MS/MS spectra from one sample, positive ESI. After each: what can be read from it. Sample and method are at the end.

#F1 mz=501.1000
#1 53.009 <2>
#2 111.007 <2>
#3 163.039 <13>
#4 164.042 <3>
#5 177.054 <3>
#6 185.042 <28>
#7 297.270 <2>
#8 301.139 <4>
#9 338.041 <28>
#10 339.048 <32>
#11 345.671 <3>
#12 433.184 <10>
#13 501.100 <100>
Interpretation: Tentatively Isorhamnetin-3-O-glucoside, COc1cc(-c2oc3cc(O)cc(O)c3c(=O)c2OC2OC(CO)C(O)C(O)C2O)ccc1O or a related isomer (C22H22O12, [M+Na]+). Class: Flavonoids. (p = 0.62). Retention time: 2.7 min.
Possible structures for C22H22O12 [M+Na]+ (probability): 0.62 Isorhamnetin-3-O-glucoside, COc1cc(-c2oc3cc(O)cc(O)c3c(=O)c2OC2OC(CO)C(O)C(O)C2O)ccc1O; 0.20 Rhamnetin 3-galactoside, COc1cc(O)c2c(=O)c(OC3OC(CO)C(O)C(O)C3O)c(-c3ccc(O)c(O)c3)oc2c1; 0.18 something else

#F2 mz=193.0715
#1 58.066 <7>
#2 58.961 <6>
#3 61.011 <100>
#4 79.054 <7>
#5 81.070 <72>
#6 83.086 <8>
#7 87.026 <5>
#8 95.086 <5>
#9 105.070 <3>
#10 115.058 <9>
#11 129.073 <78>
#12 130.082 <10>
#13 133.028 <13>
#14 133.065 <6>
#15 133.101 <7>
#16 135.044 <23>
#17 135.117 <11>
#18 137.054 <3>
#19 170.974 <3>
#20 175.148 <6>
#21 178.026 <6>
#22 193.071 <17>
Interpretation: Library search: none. Tentative formulas, best first: C8H17OS2+ (61% of fragment height). Fragments with one fitting formula: 58.066 C3H8N+. Retention time: 2.6 min.

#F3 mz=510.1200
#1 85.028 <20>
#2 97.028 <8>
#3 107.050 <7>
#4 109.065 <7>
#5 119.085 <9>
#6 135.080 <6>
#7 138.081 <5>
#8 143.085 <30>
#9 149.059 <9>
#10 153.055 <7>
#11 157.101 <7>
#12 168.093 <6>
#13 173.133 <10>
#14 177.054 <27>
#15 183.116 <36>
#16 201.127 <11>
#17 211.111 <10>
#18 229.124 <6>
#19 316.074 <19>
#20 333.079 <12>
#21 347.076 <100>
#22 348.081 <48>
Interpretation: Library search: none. Tentative formulas, best first: C26H21FNO9+ (100% of fragment height). Fragments with one fitting formula: 173.133 C13H17+, 143.085 C11H11+, 85.028 C4H5O2+. Retention time: 2.7 min.

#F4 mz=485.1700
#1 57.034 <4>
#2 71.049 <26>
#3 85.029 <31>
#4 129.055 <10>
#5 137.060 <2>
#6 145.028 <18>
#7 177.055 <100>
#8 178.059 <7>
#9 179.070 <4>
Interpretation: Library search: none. Tentative formulas, best first: C28H25N2O6+ (91% of fragment height). Fragments with one fitting formula: 129.055 C6H9O3+, 85.029 C4H5O2+, 71.049 C4H7O+. Retention time: 2.7 min.

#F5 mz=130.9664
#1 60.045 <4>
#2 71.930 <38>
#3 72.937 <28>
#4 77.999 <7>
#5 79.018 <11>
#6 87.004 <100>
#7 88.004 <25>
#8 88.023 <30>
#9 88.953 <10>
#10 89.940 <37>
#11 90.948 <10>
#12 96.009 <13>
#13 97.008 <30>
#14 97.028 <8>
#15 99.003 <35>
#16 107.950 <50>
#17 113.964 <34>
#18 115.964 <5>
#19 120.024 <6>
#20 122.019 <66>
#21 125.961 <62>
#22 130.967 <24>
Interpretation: Likely iron adduct ion: FeC2H5NO2+. (p = 0.97). Retention time: 2.8 min.

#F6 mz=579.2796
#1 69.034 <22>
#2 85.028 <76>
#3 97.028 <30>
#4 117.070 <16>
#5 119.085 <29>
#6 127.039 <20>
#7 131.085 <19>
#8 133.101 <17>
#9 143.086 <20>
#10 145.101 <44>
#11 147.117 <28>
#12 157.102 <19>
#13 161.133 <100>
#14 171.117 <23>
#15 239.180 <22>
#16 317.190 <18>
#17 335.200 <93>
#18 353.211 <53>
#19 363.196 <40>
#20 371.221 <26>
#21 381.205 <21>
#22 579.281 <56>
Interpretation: [M+H]+ of C30H42O11; probably Hellebrigenin glucoside, CC12CCC3C(CCC4(O)CC(OC5OC(CO)C(O)C(O)C5O)CCC34C=O)C1(O)CCC2c1ccc(=O)oc1 or a near isomer. Class: Steroids and steroid derivatives. (p = 0.80). Retention time: 2.7 min.
Possible structures for C30H42O11 [M+H]+ (probability): 0.18 Hellebrigenin glucoside, CC12CCC3C(CCC4(O)CC(OC5OC(CO)C(O)C(O)C5O)CCC34C=O)C1(O)CCC2c1ccc(=O)oc1; 0.04 CC12CCC3C(CCC4CC(OC5OC(CO)C(O)C(O)C5O)CCC43C=O)C1(O)CC(O)C2c1ccc(=O)oc1; 0.78 something else

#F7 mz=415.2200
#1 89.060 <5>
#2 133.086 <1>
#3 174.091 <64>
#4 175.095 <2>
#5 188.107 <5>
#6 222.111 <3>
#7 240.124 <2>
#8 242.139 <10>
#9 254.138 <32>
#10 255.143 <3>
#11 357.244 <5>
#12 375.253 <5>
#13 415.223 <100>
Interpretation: Likely Methyle reserpate, COC(=O)C1C2CC3c4[nH]c5cc(OC)ccc5c4CCN3CC2CC(O)C1OC (C23H30N2O5, [M+H]+). Class: Corynanthean-type alkaloids. (p = 0.77). Retention time: 2.6 min.
Possible structures for C23H30N2O5 [M+H]+ (probability): 0.77 Methyle reserpate, COC(=O)C1C2CC3c4[nH]c5cc(OC)ccc5c4CCN3CC2CC(O)C1OC; 0.23 something else

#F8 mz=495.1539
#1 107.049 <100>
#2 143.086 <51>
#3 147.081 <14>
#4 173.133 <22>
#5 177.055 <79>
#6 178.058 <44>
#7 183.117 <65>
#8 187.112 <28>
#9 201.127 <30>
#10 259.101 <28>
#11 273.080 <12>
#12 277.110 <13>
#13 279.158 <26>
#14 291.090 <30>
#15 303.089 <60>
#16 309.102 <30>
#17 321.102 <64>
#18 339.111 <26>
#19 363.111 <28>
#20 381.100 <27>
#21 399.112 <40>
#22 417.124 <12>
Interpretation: Likely calcium adduct ion: CaC17H32N4O8Cl+. (p = 0.55). Retention time: 2.7 min.

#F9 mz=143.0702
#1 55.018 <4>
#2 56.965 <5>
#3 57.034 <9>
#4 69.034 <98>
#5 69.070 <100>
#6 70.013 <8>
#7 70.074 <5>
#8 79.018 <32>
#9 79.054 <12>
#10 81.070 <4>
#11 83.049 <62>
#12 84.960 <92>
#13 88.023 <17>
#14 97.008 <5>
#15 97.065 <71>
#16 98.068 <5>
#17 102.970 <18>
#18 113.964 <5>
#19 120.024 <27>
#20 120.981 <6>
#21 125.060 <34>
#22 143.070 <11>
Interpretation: Ion C7H11O3+, likely [M+H]+ of C7H10O3; structure open. (p = 0.71). Retention time: 2.5 min.

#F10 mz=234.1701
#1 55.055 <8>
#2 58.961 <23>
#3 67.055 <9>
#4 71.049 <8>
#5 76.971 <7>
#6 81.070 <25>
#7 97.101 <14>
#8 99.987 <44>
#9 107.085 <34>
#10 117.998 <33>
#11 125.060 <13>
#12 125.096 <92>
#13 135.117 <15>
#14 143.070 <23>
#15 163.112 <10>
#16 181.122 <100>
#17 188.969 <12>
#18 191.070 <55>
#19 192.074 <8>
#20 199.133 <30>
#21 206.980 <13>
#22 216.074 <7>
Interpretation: Tentatively CCC(O)CC1CCC(C(C)C(=O)O)O1 or a related isomer (C11H20O4, [M+NH4]+). (p = 0.54). Retention time: 2.5 min.
Possible structures for C11H20O4 [M+NH4]+ (probability): 0.38 CCC(O)CC1CCC(C(C)C(=O)O)O1; 0.12 4-hydroxy-6-[(2R)-2-hydroxybutyl]-3,5-dimethyloxan-2-one, CCC(O)CC1OC(=O)C(C)C(O)C1C; 0.04 4-hydroxy-7-[(2R)-2-hydroxybutyl]-3-methyloxepan-2-one, CCC(O)CC1CCC(O)C(C)C(=O)O1; 0.46 something else

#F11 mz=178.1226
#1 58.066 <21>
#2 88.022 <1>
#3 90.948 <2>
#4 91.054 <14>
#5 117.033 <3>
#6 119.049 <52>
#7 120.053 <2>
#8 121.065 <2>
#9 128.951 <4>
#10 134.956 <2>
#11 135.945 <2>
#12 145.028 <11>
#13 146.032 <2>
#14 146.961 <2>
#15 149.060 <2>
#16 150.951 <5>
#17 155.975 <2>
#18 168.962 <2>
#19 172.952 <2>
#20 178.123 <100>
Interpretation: Composition C11H16NO+; not identified further. This scan alone may not settle the call. (p = 0.98). Retention time: 2.6 min.
Possible structures for C11H16NO [M]+ (probability): 0.21 (2-formylphenyl)methyl-trimethylazanium, C[N+](C)(C)Cc1ccccc1C=O; 0.12 trimethyl(phenacyl)azanium, C[N+](C)(C)CC(=O)c1ccccc1; 0.09 (3-formylphenyl)methyl-trimethylazanium, C[N+](C)(C)Cc1cccc(C=O)c1; 0.05 (4-formylphenyl)methyl-trimethylazanium, C[N+](C)(C)Cc1ccc(C=O)cc1; 0.53 something else

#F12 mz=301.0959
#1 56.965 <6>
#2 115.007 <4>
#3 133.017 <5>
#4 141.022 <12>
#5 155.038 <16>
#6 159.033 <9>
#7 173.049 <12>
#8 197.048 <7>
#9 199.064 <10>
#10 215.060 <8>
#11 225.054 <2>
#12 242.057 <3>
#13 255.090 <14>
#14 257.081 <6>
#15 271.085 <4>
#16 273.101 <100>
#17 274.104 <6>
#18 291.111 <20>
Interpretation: Likely calcium adduct ion: CaC12H21O6+. (p = 0.72). Retention time: 2.5 min.

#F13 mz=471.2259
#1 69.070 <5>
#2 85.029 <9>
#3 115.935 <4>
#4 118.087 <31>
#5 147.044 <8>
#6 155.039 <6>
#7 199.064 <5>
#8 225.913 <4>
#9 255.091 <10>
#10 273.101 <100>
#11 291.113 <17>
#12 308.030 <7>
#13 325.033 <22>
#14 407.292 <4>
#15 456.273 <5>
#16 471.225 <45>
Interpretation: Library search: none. No confident formula. Fragments with one fitting formula: 118.087 C5H12NO2+, 85.029 C4H5O2+, 69.070 C5H9+. Retention time: 2.6 min.

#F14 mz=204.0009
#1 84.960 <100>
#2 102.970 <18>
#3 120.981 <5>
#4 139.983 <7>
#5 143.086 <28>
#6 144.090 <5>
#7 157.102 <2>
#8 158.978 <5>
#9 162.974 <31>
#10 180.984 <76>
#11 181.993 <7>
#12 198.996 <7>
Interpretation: Reads as inorganic or metal-containing ion. (p = 0.80). Retention time: 2.6 min.

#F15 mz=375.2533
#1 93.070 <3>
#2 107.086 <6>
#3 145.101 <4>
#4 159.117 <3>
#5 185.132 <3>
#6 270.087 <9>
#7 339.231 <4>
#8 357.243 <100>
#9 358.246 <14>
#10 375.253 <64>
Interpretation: Likely Digitoxigenin, CC12CCC(O)CC1CCC1C2CCC2(C)C(C3=CC(=O)OC3)CCC12O (C23H34O4, [M+H]+). Class: Steroids and steroid derivatives. (p = 0.78). Retention time: 2.7 min.
Possible structures for C23H34O4 [M+H]+ (probability): 0.78 Digitoxigenin, CC12CCC(O)CC1CCC1C2CCC2(C)C(C3=CC(=O)OC3)CCC12O; 0.06 CC12CCC(O)CC1CCC1C2CCC2(C)C1CCC2(O)C1=CC(=O)OC1; 0.16 something else

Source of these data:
Acquired on: Q-Exactive plus
Study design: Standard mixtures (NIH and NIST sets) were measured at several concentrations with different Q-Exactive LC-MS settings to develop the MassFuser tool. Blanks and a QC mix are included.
Method: MS1 resolution 17K, TOP8
Run type: standard
Dose: concentration level 1
Material: NIH standard mixture
Project: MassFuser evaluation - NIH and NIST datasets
